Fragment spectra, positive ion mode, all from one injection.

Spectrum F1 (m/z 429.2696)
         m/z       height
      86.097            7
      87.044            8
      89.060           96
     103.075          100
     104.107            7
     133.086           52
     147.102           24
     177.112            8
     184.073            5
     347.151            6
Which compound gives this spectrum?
[M+H]+ of C19H40O10, probably nonaethylene glycol monomethyl ether, COCCOCCOCCOCCOCCOCCOCCOCCOCCO. Class: Organooxygen compounds. RT 4.9 min.
Candidates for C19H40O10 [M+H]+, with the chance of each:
0.73 nonaethylene glycol monomethyl ether, COCCOCCOCCOCCOCCOCCOCCOCCOCCO
0.27 something else
Assigned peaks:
m/z 87.044 C4H7O2+
m/z 89.060 C4H9O2+
m/z 103.075 C5H11O2+ (piece *CCOCCOC)
m/z 133.086 C6H13O3+
m/z 147.102 C7H15O3+ (piece *CCOCCOCCOC)
m/z 177.112 C8H17O4+

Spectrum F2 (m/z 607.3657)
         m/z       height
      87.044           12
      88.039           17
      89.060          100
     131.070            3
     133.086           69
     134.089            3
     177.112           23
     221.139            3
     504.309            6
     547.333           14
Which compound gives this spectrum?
Ion C25H55N2O14+, likely [M+NH4]+ of C25H51NO14; structure open. RT 5.0 min.
Candidates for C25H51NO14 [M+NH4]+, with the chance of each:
0.16 NC(=O)OCCOCCOCCOCCOCCOCCOCCOCCOCCOCCOCCOCCO (in silico)
0.84 something else
Assigned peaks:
m/z 87.044 C4H7O2+
m/z 88.039 C3H6NO2+
m/z 89.060 C4H9O2+
m/z 133.086 C6H13O3+
m/z 177.112 C8H17O4+
m/z 547.333 C24H51O13+ (CH4N2O lost)

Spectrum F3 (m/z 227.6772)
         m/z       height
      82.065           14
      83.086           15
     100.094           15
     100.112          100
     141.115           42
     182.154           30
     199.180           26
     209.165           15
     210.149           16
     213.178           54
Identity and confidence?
No confident formula. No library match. RT 5.1 min.

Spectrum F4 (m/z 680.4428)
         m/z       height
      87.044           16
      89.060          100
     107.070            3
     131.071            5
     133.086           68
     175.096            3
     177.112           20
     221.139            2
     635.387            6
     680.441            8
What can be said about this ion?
Ion C30H66NO15+, likely [M+NH4]+ of C30H62O15; structure open. Class: Organooxygen compounds. RT 5.1 min.
Candidates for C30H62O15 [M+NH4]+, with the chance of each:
0.43 CCOCCOCCOCCOCCOCCOCCOCCOCCOCCOCCOCCOCCOCCOCCO
0.17 OCCOCCOCCOCCOCCOCCOCCCCOCCOCCOCCOCCOCCOCCOCCO
0.40 something else
Assigned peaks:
m/z 87.044 C4H7O2+
m/z 89.060 C4H9O2+
m/z 131.071 C6H11O3+
m/z 133.086 C6H13O3+
m/z 177.112 C8H17O4+
m/z 635.387 C28H59O15+ (C2H7N lost)
m/z 680.441 C30H66NO15+ precursor

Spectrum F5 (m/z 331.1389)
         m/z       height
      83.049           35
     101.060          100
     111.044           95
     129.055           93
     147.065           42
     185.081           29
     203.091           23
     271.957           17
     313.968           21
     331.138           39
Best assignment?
Best ion formula, uncertain: C15H23O8+. RT 5.3 min.
Assigned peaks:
m/z 83.049 C5H7O+
m/z 101.060 C5H9O2+
m/z 111.044 C6H7O2+
m/z 129.055 C6H9O3+
m/z 147.065 C6H11O4+
m/z 185.081 C9H13O4+
m/z 203.091 C9H15O5+
m/z 331.138 C15H23O8+ precursor

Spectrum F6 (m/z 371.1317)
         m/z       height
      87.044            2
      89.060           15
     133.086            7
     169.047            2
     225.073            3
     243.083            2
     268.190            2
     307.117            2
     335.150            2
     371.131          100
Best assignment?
Best ion formula, uncertain: C15H24NaO9+. This ion alone may not settle the call. RT 5.3 min.
Assigned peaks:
m/z 87.044 C4H7O2+
m/z 89.060 C4H9O2+
m/z 133.086 C6H13O3+
m/z 169.047 C6H10NaO4+
m/z 225.073 C9H14NaO5+
m/z 371.131 C15H24NaO9+ precursor

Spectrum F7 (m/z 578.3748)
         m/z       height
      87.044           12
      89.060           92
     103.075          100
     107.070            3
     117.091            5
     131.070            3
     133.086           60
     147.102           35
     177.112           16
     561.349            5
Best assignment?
[M+NH4]+ of C25H52O13, probably COCCOCCOCCOCCOCCOCCOCCOCCOCCOCCOCCOCCO. Class: Organooxygen compounds. RT 5.3 min.
Candidates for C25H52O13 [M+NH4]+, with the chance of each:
0.70 COCCOCCOCCOCCOCCOCCOCCOCCOCCOCCOCCOCCO
0.30 something else
Assigned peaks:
m/z 87.044 C4H7O2+
m/z 89.060 C4H9O2+
m/z 103.075 C5H11O2+ (piece *CCOCCOC)
m/z 117.091 C6H13O2+
m/z 133.086 C6H13O3+
m/z 147.102 C7H15O3+ (piece *CCOCCOCCOC)
m/z 177.112 C8H17O4+
m/z 561.349 C25H53O13+ (NH3 lost)

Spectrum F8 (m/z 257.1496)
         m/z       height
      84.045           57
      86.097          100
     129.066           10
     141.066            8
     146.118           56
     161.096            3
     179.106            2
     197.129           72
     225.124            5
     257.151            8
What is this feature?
Ion C12H21N2O4+, likely [M+H]+ of C12H20N2O4; structure open. Class: Carboxylic acids and derivatives. RT 5.4 min.
Candidates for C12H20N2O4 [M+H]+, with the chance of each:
0.18 Pyroglutamylleucine methyl ester, COC(=O)C(CC(C)C)NC(=O)C1CCC(=O)N1
0.82 something else
Assigned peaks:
m/z 84.045 C4H6NO+
m/z 86.097 C5H12N+
m/z 129.066 C5H9N2O2+
m/z 141.066 C6H9N2O2+
m/z 146.118 C7H16NO2+
m/z 197.129 C10H17N2O2+ (C2H4O2 lost)
m/z 225.124 C11H17N2O3+ (CH4O lost)
m/z 257.151 C12H21N2O4+ precursor

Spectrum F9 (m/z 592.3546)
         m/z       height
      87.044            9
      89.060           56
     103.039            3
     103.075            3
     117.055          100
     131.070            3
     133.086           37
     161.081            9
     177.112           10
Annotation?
[M+NH4]+ of C25H50O14, probably COC(=O)COCCOCCOCCOCCOCCOCCOCCOCCOCCOCCOCCO. Class: Carboxylic acids and derivatives. RT 5.5 min.
Candidates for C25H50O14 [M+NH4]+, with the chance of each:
0.74 COC(=O)COCCOCCOCCOCCOCCOCCOCCOCCOCCOCCOCCO
0.26 something else
Assigned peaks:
m/z 87.044 C4H7O2+
m/z 89.060 C4H9O2+ (piece *CCOCCO)
m/z 117.055 C5H9O3+
m/z 133.086 C6H13O3+ (piece *CCOCCOCCO)
m/z 161.081 C7H13O4+
m/z 177.112 C8H17O4+ (piece *CCOCCOCCOCCO)

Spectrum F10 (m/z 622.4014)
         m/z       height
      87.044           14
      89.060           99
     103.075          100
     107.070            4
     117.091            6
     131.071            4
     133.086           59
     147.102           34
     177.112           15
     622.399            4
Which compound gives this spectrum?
Tentatively COCCOCCOCCOCCOCCOCCOCCOCCOCCOCCOCCOCCOCCO (C27H56O14, [M+NH4]+). Class: Organooxygen compounds. RT 5.5 min.
Candidates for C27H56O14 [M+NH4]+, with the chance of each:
0.64 COCCOCCOCCOCCOCCOCCOCCOCCOCCOCCOCCOCCOCCO
0.36 something else
Assigned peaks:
m/z 87.044 C4H7O2+
m/z 89.060 C4H9O2+
m/z 103.075 C5H11O2+
m/z 117.091 C6H13O2+
m/z 133.086 C6H13O3+
m/z 147.102 C7H15O3+
m/z 177.112 C8H17O4+
m/z 622.399 C27H60NO14+ precursor

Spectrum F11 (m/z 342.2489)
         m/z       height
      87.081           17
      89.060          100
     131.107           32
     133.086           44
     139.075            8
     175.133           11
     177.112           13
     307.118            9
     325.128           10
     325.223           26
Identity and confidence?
Tentatively CCCOCCOCCOCCOCCOCCOCCO (C15H32O7, [M+NH4]+). Class: Organooxygen compounds. RT 5.7 min.
Candidates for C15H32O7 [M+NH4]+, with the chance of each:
0.62 CCCOCCOCCOCCOCCOCCOCCO
0.38 something else
Assigned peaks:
m/z 87.081 C5H11O+
m/z 89.060 C4H9O2+
m/z 131.107 C7H15O2+
m/z 133.086 C6H13O3+
m/z 139.075 C8H11O2+
m/z 175.133 C9H19O3+
m/z 177.112 C8H17O4+
m/z 325.223 C15H33O7+ (NH3 lost)

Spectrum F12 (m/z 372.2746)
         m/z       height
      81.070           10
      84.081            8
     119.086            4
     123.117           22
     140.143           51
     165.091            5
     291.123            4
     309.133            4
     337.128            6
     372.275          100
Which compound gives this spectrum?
Ion C20H38NO5+, likely [M+H]+ of C20H37NO5; structure open. RT 5.7 min.
Candidates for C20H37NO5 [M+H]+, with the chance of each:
0.11 COC(=O)CCCCC(O)CCCC(=O)OC1CC(C)(C)NC(C)(C)C1 (in silico)
0.89 something else
Assigned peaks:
m/z 81.070 C6H9+
m/z 84.081 C5H10N+
m/z 119.086 C9H11+
m/z 123.117 C9H15+
m/z 140.143 C9H18N+
m/z 165.091 C10H13O2+
m/z 372.275 C20H38NO5+ precursor

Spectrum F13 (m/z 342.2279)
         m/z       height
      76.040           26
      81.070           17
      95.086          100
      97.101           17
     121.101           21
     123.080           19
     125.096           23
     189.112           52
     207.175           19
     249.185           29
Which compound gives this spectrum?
Tentatively the lipid FA 16:2;O2 amide of glycine (C18H31NO5, [M+H]+). RT 5.7 min.
Assigned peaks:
m/z 76.040 C2H6NO2+
m/z 81.070 C6H9+
m/z 95.086 C7H11+
m/z 97.101 C7H13+
m/z 121.101 C9H13+
m/z 123.080 C8H11O+
m/z 125.096 C8H13O+
m/z 189.112 C9H17O4+
m/z 207.175 C14H23O+
m/z 249.185 C16H25O2+ (C2H7NO3 lost)

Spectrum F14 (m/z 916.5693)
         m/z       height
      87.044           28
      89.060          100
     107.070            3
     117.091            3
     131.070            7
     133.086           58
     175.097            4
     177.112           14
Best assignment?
[M+NH4]+ of C40H82O21; a weak lead is OCCOCCOCCOCCOCCOCCOCCOCCOCCOCCOCCOCCOCCOCCOCCOCCOCCOCCOCCOCCO or something close to it. Class: Organooxygen compounds. RT 5.8 min.
Candidates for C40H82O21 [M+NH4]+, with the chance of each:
0.45 OCCOCCOCCOCCOCCOCCOCCOCCOCCOCCOCCOCCOCCOCCOCCOCCOCCOCCOCCOCCO
0.55 something else
Assigned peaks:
m/z 87.044 C4H7O2+
m/z 89.060 C4H9O2+
m/z 131.070 C6H11O3+
m/z 133.086 C6H13O3+
m/z 177.112 C8H17O4+

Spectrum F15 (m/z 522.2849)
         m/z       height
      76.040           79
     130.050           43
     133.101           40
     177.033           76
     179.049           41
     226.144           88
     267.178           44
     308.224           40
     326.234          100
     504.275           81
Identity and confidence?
Losses from the precursor: H2O to 504.275. Fragments with one fitting formula: 133.101 C10H13+, 130.050 C5H8NO3+, 76.040 C2H6NO2+. No confident formula. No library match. RT 6.1 min.

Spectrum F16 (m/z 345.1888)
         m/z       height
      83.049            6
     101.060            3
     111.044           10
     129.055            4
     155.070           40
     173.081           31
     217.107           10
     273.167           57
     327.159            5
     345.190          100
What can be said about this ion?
Best ion formula, uncertain: C15H30NaO7+. The call may need more than this one scan. RT 6.1 min.
Candidates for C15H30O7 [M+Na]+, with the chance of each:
0.24 CCCCOCCOCCOCCOCCOCCC(=O)O
0.76 something else
Assigned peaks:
m/z 83.049 C5H7O+
m/z 101.060 C5H9O2+
m/z 111.044 C6H7O2+
m/z 129.055 C6H9O3+
m/z 155.070 C8H11O3+
m/z 173.081 C8H13O4+
m/z 217.107 C10H17O5+
m/z 273.167 C12H26NaO5+ (C3H4O2 lost)
m/z 345.190 C15H30NaO7+ precursor

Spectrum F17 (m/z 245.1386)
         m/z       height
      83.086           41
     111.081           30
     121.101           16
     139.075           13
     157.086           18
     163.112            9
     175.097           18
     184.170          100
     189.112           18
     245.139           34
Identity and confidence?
Ion C12H21O5+, likely [M+H]+ of C12H20O5; structure open. RT 6.1 min.
Assigned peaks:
m/z 83.086 C6H11+
m/z 111.081 C7H11O+
m/z 121.101 C9H13+
m/z 139.075 C8H11O2+
m/z 157.086 C8H13O3+ (C4H8O2 lost)
m/z 163.112 C11H15O+ (CH6O4 lost)
m/z 175.097 C8H15O4+ (C4H6O lost)
m/z 189.112 C9H17O4+ (C3H4O lost)
m/z 245.139 C12H21O5+ precursor

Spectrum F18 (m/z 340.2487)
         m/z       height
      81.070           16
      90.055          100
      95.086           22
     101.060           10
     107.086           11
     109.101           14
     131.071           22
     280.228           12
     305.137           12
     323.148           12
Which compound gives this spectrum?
Tentatively the lipid FA 16:2;O amide of alanine (C19H33NO4, [M+H]+). RT 6.2 min.
Assigned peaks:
m/z 81.070 C6H9+
m/z 90.055 C3H8NO2+
m/z 95.086 C7H11+
m/z 101.060 C5H9O2+
m/z 107.086 C8H11+
m/z 109.101 C8H13+
m/z 131.071 C6H11O3+
m/z 280.228 C17H30NO2+ (C2H4O2 lost)

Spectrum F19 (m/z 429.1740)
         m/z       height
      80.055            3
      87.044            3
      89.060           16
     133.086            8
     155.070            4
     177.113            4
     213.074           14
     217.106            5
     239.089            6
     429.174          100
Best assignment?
Ion C18H30NaO10+, likely [M+Na]+ of C18H30O10; structure open. RT 6.3 min.
Assigned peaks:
m/z 87.044 C4H7O2+
m/z 89.060 C4H9O2+
m/z 133.086 C6H13O3+
m/z 155.070 C8H11O3+
m/z 177.113 C8H17O4+
m/z 213.074 C8H14NaO5+
m/z 239.089 C10H16NaO5+
m/z 429.174 C18H30NaO10+ precursor

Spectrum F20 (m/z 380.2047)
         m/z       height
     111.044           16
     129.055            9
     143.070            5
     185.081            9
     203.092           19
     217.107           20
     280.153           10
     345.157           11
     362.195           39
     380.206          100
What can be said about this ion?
Ion C18H31NNaO6+, likely [M+Na]+ of C18H31NO6; structure open. This ion alone may not settle the call. RT 6.4 min.
Assigned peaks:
m/z 111.044 C6H7O2+
m/z 129.055 C6H9O3+
m/z 143.070 C7H11O3+
m/z 185.081 C9H13O4+
m/z 203.092 C9H15O5+
m/z 217.107 C10H17O5+
m/z 280.153 C13H23NNaO4+
m/z 362.195 C18H29NNaO5+ (H2O lost)
m/z 380.206 C18H31NNaO6+ precursor

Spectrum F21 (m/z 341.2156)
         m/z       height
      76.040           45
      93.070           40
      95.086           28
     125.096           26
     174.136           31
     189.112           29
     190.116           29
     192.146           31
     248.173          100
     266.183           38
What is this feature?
Best ion formula, uncertain: C18H30NO5+. What was isolated is the M+1 isotope of that ion. RT 6.4 min.

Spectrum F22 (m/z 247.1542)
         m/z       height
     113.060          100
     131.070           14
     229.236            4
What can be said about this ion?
Best ion formula, uncertain: C12H23O5+. RT 6.6 min.
Assigned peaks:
m/z 113.060 C6H9O2+
m/z 131.070 C6H11O3+

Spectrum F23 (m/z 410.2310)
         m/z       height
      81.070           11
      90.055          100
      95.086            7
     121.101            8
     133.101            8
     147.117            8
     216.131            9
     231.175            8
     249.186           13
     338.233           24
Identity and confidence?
Formula candidates: C18H37NO7P+, score 0.78. The first would be C18H36NO7P as [M+H]+. If C18H37NO7P+: fragment formulas: 249.186 C16H25O2+, 231.175 C16H23O+, 147.117 C11H15+, 133.101 C10H13+, 121.101 C9H13+, 95.086 C7H11+, 90.055 C3H8NO2+, 81.070 C6H9+. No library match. RT 6.9 min.

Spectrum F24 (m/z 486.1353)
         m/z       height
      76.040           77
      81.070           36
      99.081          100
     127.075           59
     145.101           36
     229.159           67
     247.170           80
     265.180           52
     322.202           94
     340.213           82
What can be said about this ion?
Fragments with one fitting formula: 145.101 C11H13+, 127.075 C7H11O2+, 99.081 C6H11O+, 81.070 C6H9+, 76.040 C2H6NO2+. No confident formula. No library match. RT 6.9 min.

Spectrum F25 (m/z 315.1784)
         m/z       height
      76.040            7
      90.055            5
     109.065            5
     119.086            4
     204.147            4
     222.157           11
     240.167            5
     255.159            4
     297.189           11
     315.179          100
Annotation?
Fragments with one fitting formula: 119.086 C9H11+, 109.065 C7H9O+, 90.055 C3H8NO2+, 76.040 C2H6NO2+. No confident formula. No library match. RT 6.9 min.

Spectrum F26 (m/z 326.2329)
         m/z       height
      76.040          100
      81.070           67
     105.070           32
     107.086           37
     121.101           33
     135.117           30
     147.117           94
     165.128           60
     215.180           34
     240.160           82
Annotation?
Tentatively the lipid FA 16:2;O amide of glycine (C18H31NO4, [M+H]+). RT 7.0 min.
Assigned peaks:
m/z 76.040 C2H6NO2+
m/z 81.070 C6H9+
m/z 105.070 C8H9+
m/z 107.086 C8H11+
m/z 121.101 C9H13+
m/z 135.117 C10H15+
m/z 147.117 C11H15+
m/z 165.128 C11H17O+
m/z 215.180 C16H23+
m/z 240.160 C13H22NO3+ (C5H10O lost)

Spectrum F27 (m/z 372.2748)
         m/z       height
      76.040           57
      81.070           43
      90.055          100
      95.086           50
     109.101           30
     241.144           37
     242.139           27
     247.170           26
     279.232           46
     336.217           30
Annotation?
Tentatively the lipid FA 18:1;O2 amide of glycine (C20H37NO5, [M+H]+). RT 7.2 min.
Assigned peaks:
m/z 76.040 C2H6NO2+
m/z 81.070 C6H9+
m/z 90.055 C3H8NO2+
m/z 95.086 C7H11+
m/z 109.101 C8H13+
m/z 241.144 C13H21O4+
m/z 242.139 C12H20NO4+
m/z 279.232 C18H31O2+ (C2H7NO3 lost)

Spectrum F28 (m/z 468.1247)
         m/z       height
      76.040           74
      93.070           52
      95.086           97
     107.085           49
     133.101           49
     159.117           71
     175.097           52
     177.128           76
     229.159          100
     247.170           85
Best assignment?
Fragments with one fitting formula: 159.117 C12H15+, 133.101 C10H13+, 107.085 C8H11+, 95.086 C7H11+, 93.070 C7H9+, 76.040 C2H6NO2+. Formula candidates: C22H27ClNO6S+, score 0.09. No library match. RT 7.3 min.

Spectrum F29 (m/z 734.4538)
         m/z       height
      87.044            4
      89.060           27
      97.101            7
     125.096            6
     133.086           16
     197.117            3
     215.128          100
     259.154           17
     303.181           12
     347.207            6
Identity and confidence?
Ion C33H68NO16+, likely [M+NH4]+ of C33H64O16; structure open. RT 7.3 min.
Assigned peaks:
m/z 89.060 C4H9O2+
m/z 97.101 C7H13+
m/z 125.096 C8H13O+
m/z 133.086 C6H13O3+
m/z 215.128 C11H19O4+
m/z 259.154 C13H23O5+
m/z 303.181 C15H27O6+
m/z 347.207 C17H31O7+

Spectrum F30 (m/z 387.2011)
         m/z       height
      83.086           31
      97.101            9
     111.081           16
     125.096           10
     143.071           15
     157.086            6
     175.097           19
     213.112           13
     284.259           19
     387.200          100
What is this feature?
Best ion formula, uncertain: C19H31O8+. RT 7.4 min.
Assigned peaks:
m/z 83.086 C6H11+
m/z 97.101 C7H13+
m/z 111.081 C7H11O+
m/z 125.096 C8H13O+
m/z 143.071 C7H11O3+
m/z 157.086 C8H13O3+
m/z 175.097 C8H15O4+
m/z 213.112 C11H17O4+
m/z 387.200 C19H31O8+ precursor

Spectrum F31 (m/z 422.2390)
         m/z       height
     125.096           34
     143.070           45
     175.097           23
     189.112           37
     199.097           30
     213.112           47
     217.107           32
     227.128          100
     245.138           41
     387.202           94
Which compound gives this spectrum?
Best ion formula, uncertain: C19H36NO9+. RT 7.5 min.
Assigned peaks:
m/z 125.096 C8H13O+
m/z 143.070 C7H11O3+
m/z 175.097 C8H15O4+
m/z 189.112 C9H17O4+
m/z 199.097 C10H15O4+
m/z 213.112 C11H17O4+
m/z 217.107 C10H17O5+
m/z 227.128 C12H19O4+
m/z 245.138 C12H21O5+
m/z 387.202 C19H31O8+ (H2O + NH3 lost)

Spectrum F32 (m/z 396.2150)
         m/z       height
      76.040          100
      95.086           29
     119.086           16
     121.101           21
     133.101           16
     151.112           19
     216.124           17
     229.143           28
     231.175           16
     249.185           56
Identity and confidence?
Fragments with one fitting formula: 151.112 C10H15O+, 133.101 C10H13+, 121.101 C9H13+, 119.086 C9H11+, 95.086 C7H11+, 76.040 C2H6NO2+. Formula candidates: C17H35NO7P+, score 0.39. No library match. RT 7.5 min.

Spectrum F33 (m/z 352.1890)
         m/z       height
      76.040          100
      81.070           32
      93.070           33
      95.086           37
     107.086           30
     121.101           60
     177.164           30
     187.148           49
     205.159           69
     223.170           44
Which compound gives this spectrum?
Fragments with one fitting formula: 121.101 C9H13+, 107.086 C8H11+, 95.086 C7H11+, 93.070 C7H9+, 81.070 C6H9+, 76.040 C2H6NO2+. No confident formula. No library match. RT 7.6 min.

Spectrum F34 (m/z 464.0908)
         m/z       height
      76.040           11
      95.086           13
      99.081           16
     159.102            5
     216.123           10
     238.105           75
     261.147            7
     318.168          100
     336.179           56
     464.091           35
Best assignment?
Fragments with one fitting formula: 99.081 C6H11O+, 95.086 C7H11+, 76.040 C2H6NO2+. No confident formula. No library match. RT 7.7 min.

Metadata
Source given for the study: environmental samples
MS platform: Q Exactive
Extract: solid phase extraction (PPL), methanol
Material: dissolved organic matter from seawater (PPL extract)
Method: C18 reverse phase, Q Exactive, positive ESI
Dataset: Lab ETNP 2017 and 2018
Repository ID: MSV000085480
